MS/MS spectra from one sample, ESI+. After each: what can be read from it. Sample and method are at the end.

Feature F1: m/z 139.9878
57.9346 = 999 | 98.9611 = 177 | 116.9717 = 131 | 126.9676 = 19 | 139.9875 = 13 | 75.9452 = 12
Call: Likely inorganic or metal-containing ion. Estimated probability 0.80. RT 17.6 min.

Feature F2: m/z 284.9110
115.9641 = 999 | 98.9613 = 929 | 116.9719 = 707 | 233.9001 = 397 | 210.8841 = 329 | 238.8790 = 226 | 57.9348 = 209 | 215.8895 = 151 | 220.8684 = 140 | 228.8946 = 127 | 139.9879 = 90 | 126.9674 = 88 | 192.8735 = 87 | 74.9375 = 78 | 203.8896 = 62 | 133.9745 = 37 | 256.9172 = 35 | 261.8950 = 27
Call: Likely inorganic or metal-containing ion. Estimated probability 0.80. RT 17.6 min.

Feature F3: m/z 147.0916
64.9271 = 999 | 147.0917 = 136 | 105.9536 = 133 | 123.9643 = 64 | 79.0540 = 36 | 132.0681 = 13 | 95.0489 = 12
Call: Ion formula probably C9H11N2+. This spectrum alone may not be enough to confirm it. Much of the strong signal is not assigned to this ion. RT 17.6 min.

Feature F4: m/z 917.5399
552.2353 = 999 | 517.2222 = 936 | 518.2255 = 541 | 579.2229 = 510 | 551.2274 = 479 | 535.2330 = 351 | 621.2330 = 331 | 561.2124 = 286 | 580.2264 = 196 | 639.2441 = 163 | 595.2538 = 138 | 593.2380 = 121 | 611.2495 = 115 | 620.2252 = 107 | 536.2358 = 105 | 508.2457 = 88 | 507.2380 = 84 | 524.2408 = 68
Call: Likely formula C55H72N4O8 ([M+H]+, ion C55H73N4O8+). Likely class: Tetrapyrroles and derivatives. Estimated probability 0.74. RT 17.6 min.
Peak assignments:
- 639.2441 = C35H35N4O8+
- 621.2330 = C35H33N4O7+
- 611.2495 = C34H35N4O7+
- 595.2538 = C34H35N4O6+
- 593.2380 = C34H33N4O6+
- 579.2229 = C33H31N4O6+
- 561.2124 = C33H29N4O5+
- 551.2274 = C32H31N4O5+
Ranked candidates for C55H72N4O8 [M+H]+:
- C=CC1=C(C)C2=NC1=CC1=NC(=C(CC)C1=CO)C=C1N=C3C(=C1C)C(=O)OC(O)(C(=O)OC)C3=C1NC(=C2)C(C)C1CCC(=O)OCC=C(C)CCCC(C)CCCC(C)CCCC(C)C, p=0.45
- none of these, p=0.55

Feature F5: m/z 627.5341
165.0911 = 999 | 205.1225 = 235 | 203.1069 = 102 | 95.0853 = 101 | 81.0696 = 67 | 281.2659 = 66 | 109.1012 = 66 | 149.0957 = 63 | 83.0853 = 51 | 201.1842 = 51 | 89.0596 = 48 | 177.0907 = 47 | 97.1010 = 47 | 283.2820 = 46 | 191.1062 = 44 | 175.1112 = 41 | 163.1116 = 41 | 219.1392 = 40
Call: Ion formula probably C41H71O4+. Estimated probability 0.68. RT 17.8 min.
Peak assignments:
- 205.1225 = C13H17O2+
- 203.1069 = C13H15O2+
- 201.1842 = C12H25O2+
- 191.1062 = C12H15O2+
- 177.0907 = C11H13O2+
- 175.1112 = C12H15O+
- 165.0911 = C10H13O2+
- 163.1116 = C11H15O+
- 149.0957 = C10H13O+
- 109.1012 = C8H13+
- 97.1010 = C7H13+
- 95.0853 = C7H11+
- 83.0853 = C6H11+
- 81.0696 = C6H9+

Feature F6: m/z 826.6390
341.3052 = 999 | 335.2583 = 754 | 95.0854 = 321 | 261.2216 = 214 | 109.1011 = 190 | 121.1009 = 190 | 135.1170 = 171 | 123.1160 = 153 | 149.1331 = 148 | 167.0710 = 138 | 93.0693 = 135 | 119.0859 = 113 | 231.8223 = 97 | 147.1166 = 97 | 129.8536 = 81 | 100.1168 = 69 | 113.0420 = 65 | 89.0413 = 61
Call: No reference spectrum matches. Formula: undetermined. Small ions: 147.1166 C11H15+, 135.1170 C10H15+, 123.1160 C9H15+, 121.1009 C9H13+, 119.0859 C9H11+, 109.1011 C8H13+, 95.0854 C7H11+, 93.0693 C7H9+. RT 17.8 min.

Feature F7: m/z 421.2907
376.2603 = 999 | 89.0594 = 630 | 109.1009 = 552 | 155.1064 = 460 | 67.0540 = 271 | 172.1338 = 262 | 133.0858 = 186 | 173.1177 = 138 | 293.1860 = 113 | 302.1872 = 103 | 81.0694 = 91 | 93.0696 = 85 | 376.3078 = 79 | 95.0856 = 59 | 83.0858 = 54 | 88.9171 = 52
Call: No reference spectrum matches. Formula: undetermined. Small ions: 155.1064 C9H15O2+, 133.0858 C6H13O3+, 109.1009 C8H13+, 95.0856 C7H11+, 93.0696 C7H9+, 89.0594 C4H9O2+, 83.0858 C6H11+, 81.0694 C6H9+, 67.0540 C5H7+. RT 17.8 min.

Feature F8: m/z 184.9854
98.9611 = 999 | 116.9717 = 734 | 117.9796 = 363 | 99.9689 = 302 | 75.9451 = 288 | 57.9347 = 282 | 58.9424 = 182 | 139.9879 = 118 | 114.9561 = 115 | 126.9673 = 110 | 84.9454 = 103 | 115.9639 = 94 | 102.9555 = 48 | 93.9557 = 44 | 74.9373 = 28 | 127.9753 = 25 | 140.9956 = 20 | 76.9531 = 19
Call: Likely inorganic or metal-containing ion. Estimated probability 0.80. RT 17.6 min.

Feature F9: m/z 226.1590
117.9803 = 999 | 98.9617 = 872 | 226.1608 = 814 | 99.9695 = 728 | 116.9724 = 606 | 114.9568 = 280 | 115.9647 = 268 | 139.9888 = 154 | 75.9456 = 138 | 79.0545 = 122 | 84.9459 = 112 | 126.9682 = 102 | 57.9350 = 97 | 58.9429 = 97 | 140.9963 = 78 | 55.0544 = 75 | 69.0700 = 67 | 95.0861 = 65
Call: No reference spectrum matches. Formula: undetermined. Small ions: 79.0545 C6H7+, 69.0700 C5H9+, 55.0544 C4H7+. RT 17.7 min.

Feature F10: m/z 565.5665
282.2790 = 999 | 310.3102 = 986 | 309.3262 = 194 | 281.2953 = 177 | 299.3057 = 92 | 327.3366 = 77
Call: Likely N-[2-(hexadecanoylamino)ethyl]octadecanamide, CCCCCCCCCCCCCCCCCC(=O)NCCNC(=O)CCCCCCCCCCCCCCC or a close isomer (C36H72N2O2, [M+H]+). Likely class: Fatty Acyls. Estimated probability 0.73. RT 17.6 min.
Peak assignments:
- 327.3366 = C20H43N2O+
- 310.3102 = C20H40NO+
- 309.3262 = C20H41N2+
- 299.3057 = C18H39N2O+
- 282.2790 = C18H36NO+
- 281.2953 = C18H37N2+
Ranked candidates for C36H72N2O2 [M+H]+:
- N-[2-(hexadecanoylamino)ethyl]octadecanamide, CCCCCCCCCCCCCCCCCC(=O)NCCNC(=O)CCCCCCCCCCCCCCC, p=0.73
- none of these, p=0.27

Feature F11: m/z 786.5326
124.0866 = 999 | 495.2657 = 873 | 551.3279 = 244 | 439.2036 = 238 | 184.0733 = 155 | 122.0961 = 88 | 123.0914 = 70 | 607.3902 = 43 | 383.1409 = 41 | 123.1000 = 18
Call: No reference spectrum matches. Formula: undetermined. Small ions: 124.0866 C6H10N3+, 123.0914 C7H11N2+, 122.0961 C8H12N+. RT 17.9 min.

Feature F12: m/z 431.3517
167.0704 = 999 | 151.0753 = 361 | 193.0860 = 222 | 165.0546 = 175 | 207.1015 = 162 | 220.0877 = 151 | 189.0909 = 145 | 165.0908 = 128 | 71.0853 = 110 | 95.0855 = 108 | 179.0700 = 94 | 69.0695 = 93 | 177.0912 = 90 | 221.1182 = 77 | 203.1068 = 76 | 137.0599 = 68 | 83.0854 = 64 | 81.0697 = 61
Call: Likely formula C28H46O3 ([M+H]+, ion C28H47O3+). Estimated probability 0.74. RT 17.8 min.
Peak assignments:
- 207.1015 = C12H15O3+
- 203.1068 = C13H15O2+
- 193.0860 = C11H13O3+
- 189.0909 = C12H13O2+
- 179.0700 = C10H11O3+
- 177.0912 = C11H13O2+
- 167.0704 = C9H11O3+
- 165.0908 = C10H13O2+
- 165.0546 = C9H9O3+
- 151.0753 = C9H11O2+
- 137.0599 = C8H9O2+
- 95.0855 = C7H11+
- 83.0854 = C6H11+
- 81.0697 = C6H9+
- 71.0853 = C5H11+
- 69.0695 = C5H9+
Ranked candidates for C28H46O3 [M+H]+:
- CC(=CCC1=C(O)C(C)=C(C)C(=O)C1=O)CCCC(C)CCCC(C)CCCC(C)C, p=0.25
- CC1=C(C)C2=C(CCC(C)(CCCC(C)CCCC(C)CCCC(C)C)O2)C(=O)C1=O, p=0.19
- 2-hexadecyl-2,7,8-trimethyl-3,4-dihydrochromene-5,6-dione, CCCCCCCCCCCCCCCCC1(C)CCC2=C(O1)C(C)=C(C)C(=O)C2=O, p=0.03
- none of these, p=0.53

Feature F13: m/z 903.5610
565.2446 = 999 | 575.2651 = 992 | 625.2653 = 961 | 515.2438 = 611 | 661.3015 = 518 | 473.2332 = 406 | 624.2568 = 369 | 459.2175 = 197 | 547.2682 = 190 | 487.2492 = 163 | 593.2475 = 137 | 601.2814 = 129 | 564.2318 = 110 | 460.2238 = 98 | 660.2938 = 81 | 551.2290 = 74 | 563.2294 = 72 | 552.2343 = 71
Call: Ion formula probably C55H75N4O7+. A better scan would help confirm this. Estimated probability 0.66. RT 17.8 min.
Peak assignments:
- 661.3015 = C39H41N4O6+
- 660.2938 = C41H42NO7+
- 625.2653 = C35H37N4O7+
- 624.2568 = C35H36N4O7+•
- 575.2651 = C35H35N4O4+
- 565.2446 = C33H33N4O5+
- 551.2290 = C32H31N4O5+
- 487.2492 = C32H31N4O+
Ranked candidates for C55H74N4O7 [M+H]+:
- C=Cc1c(C)c2cc3nc(c4c5nc(cc6[nH]c(cc1[nH]2)c(C)c6CC)C(C)=C5C(=O)OC4(O)C(=O)OC)C(CCC(=O)OCC=C(C)CCCC(C)CCCC(C)CCCC(C)C)C3C, p=0.38
- none of these, p=0.62

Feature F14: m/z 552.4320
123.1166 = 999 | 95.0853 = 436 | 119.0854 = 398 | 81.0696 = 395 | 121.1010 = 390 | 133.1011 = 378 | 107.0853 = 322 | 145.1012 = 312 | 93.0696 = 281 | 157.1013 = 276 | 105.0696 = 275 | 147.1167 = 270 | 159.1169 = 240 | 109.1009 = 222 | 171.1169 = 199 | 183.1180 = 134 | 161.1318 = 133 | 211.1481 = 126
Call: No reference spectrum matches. Formula: undetermined. Small ions: 171.1169 C13H15+, 161.1318 C12H17+, 159.1169 C12H15+, 157.1013 C12H13+, 147.1167 C11H15+, 145.1012 C11H13+, 133.1011 C10H13+, 123.1166 C9H15+, 121.1010 C9H13+, 119.0854 C9H11+, 109.1009 C8H13+, 107.0853 C8H11+, 105.0696 C8H9+, 95.0853 C7H11+, 93.0696 C7H9+, 81.0696 C6H9+. RT 17.7 min.

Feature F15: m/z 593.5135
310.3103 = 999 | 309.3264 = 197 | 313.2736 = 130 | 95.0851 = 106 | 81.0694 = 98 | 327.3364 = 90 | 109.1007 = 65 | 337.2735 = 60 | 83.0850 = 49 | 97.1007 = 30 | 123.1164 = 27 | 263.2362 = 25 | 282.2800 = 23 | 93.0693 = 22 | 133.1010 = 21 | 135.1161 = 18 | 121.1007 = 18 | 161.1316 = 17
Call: Ion formula probably C37H69O5+. Much of the strong signal is not assigned to this ion. RT 17.6 min.

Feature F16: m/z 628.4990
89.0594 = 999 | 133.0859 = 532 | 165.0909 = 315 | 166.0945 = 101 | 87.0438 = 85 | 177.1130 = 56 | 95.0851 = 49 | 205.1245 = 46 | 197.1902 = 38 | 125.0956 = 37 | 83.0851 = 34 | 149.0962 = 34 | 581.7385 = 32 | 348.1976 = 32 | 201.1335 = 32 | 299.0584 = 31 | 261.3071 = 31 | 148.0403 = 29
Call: Likely formula C32H66O10 ([M+NH4]+, ion C32H70NO10+). Likely class: Organooxygen compounds. Estimated probability 0.84. RT 17.8 min.
Peak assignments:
- 165.0909 = C10H13O2+
- 133.0859 = C6H13O3+
- 95.0851 = C7H11+
- 89.0594 = C4H9O2+
- 87.0438 = C4H7O2+
Ranked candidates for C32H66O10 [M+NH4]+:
- CCCCCCCCCCCCCCOCCOCCOCCOCCOCCOCCOCCOCCOCCO, p=0.51
- none of these, p=0.49

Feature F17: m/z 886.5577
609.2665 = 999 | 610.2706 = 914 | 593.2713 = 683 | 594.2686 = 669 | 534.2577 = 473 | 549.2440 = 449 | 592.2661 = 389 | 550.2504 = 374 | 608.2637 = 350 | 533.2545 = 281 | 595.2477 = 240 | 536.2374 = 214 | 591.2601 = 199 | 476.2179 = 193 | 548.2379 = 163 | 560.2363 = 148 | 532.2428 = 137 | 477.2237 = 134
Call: Ion formula probably C55H73N4O6+. What was isolated is the M+1 isotope of that ion. Estimated probability 0.71. RT 17.5 min.

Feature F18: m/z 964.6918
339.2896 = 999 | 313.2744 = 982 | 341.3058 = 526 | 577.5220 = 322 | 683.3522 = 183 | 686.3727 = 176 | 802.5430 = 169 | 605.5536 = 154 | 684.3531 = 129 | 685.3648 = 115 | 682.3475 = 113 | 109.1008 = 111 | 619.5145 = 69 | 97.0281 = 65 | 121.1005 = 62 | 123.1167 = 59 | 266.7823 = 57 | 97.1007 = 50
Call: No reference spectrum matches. Formula: undetermined. Small ions: 123.1167 C9H15+, 121.1005 C9H13+, 109.1008 C8H13+, 97.0281 C5H5O2+. RT 17.8 min.

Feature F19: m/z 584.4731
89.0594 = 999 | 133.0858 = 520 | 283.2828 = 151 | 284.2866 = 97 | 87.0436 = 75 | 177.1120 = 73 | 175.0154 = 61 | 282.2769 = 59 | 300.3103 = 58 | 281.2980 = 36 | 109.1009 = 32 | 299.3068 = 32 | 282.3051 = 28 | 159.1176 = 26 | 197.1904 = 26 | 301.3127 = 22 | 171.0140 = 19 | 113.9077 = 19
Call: Tentatively CCCCCCCCCCCCCCOCCOCCOCCOCCOCCOCCOCCOCCO or a related isomer (C30H62O9, [M+NH4]+). Likely class: Organooxygen compounds. Estimated probability 0.58. RT 17.7 min.
Peak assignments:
- 177.1120 = C8H17O4+
- 133.0858 = C6H13O3+
- 89.0594 = C4H9O2+
- 87.0436 = C4H7O2+
Ranked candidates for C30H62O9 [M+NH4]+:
- CCCCCCCCCCCCCCOCCOCCOCCOCCOCCOCCOCCOCCO, p=0.58
- CCCCCCCCCCCCOCC(C)OCC(C)OCCOCCOCCOCCOCCOCCO, p=0.06
- none of these, p=0.36

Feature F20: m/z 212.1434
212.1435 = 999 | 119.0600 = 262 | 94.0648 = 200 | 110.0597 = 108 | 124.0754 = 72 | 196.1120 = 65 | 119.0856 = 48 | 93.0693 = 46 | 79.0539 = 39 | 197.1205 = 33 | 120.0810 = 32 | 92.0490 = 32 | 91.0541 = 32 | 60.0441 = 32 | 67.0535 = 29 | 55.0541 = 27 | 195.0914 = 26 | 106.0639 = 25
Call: Ion formula probably C15H18N+. Estimated probability 0.70. RT 17.7 min.
Peak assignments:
- 212.1435 = precursor
- 197.1205 = C14H15N+•
- 196.1120 = C14H14N+ (CH4 lost)
- 120.0810 = C8H10N+ (C7H8 lost)
- 119.0856 = C9H11+ (C6H7N lost)
- 94.0648 = C6H8N+
- 93.0693 = C7H9+
- 92.0490 = C6H6N+
- 91.0541 = C7H7+
- 79.0539 = C6H7+
- 67.0535 = C5H7+
- 55.0541 = C4H7+

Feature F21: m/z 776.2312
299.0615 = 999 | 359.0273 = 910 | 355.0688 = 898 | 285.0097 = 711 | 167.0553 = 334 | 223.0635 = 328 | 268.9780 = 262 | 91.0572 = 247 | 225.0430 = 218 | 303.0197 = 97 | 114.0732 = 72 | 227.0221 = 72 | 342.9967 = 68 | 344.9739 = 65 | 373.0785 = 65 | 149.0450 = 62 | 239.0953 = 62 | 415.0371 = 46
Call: Likely siloxane background ion. Estimated probability 0.95. RT 17.4 min.

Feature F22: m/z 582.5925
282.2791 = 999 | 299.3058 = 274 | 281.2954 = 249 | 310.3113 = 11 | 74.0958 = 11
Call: Ion formula probably C36H76N3O2+. Estimated probability 0.51. RT 17.5 min.
Peak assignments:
- 299.3058 = C18H39N2O+
- 282.2791 = C18H36NO+
- 281.2954 = C18H37N2+
Ranked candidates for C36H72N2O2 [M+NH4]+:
- N-[2-(hexadecanoylamino)ethyl]octadecanamide, CCCCCCCCCCCCCCCCCC(=O)NCCNC(=O)CCCCCCCCCCCCCCC, p=0.43
- none of these, p=0.57

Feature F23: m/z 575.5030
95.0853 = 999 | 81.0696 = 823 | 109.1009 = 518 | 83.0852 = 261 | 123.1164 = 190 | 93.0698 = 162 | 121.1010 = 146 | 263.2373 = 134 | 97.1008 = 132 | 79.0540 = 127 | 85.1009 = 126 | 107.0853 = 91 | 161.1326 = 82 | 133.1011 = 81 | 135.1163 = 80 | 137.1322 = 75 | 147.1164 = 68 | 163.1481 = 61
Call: Ion formula probably C37H67O4+. This spectrum alone may not be enough to confirm it. Estimated probability 0.68. RT 17.5 min.
Peak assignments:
- 263.2373 = C18H31O+
- 163.1481 = C12H19+
- 161.1326 = C12H17+
- 147.1164 = C11H15+
- 137.1322 = C10H17+
- 135.1163 = C10H15+
- 133.1011 = C10H13+
- 123.1164 = C9H15+
- 121.1010 = C9H13+
- 109.1009 = C8H13+
- 107.0853 = C8H11+
- 97.1008 = C7H13+
- 95.0853 = C7H11+
- 93.0698 = C7H9+
- 85.1009 = C6H13+
- 83.0852 = C6H11+
- 81.0696 = C6H9+
- 79.0540 = C6H7+

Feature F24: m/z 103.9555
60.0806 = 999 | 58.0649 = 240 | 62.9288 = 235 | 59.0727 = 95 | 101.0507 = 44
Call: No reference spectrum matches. Formula: undetermined. RT 17.5 min.

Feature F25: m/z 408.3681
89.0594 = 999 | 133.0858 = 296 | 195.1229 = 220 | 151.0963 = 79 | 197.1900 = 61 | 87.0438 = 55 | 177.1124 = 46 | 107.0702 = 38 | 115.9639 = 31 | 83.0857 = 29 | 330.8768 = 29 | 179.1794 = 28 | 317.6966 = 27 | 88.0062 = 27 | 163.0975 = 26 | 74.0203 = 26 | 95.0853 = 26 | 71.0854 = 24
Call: Tentatively 2-[2-[2-(2-tetradecoxyethoxy)ethoxy]ethoxy]ethanol, CCCCCCCCCCCCCCOCCOCCOCCOCCO or a related isomer (C22H46O5, [M+NH4]+). Likely class: Organooxygen compounds. Estimated probability 0.64. RT 17.8 min.
Peak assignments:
- 197.1900 = C13H25O+
- 195.1229 = C8H19O5+
- 151.0963 = C6H15O4+
- 87.0438 = C4H7O2+
Ranked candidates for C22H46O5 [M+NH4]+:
- 2-[2-[2-(2-tetradecoxyethoxy)ethoxy]ethoxy]ethanol, CCCCCCCCCCCCCCOCCOCCOCCOCCO, p=0.64
- none of these, p=0.36

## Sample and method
Organism or sample type: Piper
Instrument: Orbitrap ID-X
Preparation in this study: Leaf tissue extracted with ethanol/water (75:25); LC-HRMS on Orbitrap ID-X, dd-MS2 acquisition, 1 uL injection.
This injection: extract: ethanol/water 75:25; material: leaf; method: LC-HRMS Orbitrap ID-X, dd-MS2, 1 uL injection
Study: Piper Plants LC-HRMS Screening
Tags: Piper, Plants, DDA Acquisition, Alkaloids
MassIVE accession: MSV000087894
